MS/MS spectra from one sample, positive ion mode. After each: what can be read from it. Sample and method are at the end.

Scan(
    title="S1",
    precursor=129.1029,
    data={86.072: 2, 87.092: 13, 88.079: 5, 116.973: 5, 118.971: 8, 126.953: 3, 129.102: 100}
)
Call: The ion is C6H13N2O+. A better scan would help confirm this. Retention 14.6 min.

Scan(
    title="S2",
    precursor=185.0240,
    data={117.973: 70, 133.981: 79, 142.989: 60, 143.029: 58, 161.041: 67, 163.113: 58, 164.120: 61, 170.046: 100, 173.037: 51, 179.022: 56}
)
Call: No confident formula. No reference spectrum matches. Retention 5.8 min.

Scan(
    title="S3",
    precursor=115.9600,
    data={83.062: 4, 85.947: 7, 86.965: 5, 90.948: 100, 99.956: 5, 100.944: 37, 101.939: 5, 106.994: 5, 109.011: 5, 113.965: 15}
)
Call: Reads as inorganic or metal-containing ion. (p = 0.80). Retention 15.0 min.

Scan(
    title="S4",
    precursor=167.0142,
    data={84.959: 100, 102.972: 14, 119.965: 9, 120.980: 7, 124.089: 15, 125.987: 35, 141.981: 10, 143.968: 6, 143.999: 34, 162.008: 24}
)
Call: Likely manganese adduct ion: MnC6H10NO+. (p = 0.63). Retention 2.4 min.

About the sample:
Source: Citrus sinensis
Mass spectrometer: maXis 4G
Preparation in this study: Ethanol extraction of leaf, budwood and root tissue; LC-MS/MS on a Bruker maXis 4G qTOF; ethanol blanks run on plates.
Sample metadata: disease rating: 1.5; genotype: rootstock Sour Orange; material: Leaf; extract: ethanol; strain: Parson Brown scion; setting: orchard grove; health: Survivor
Data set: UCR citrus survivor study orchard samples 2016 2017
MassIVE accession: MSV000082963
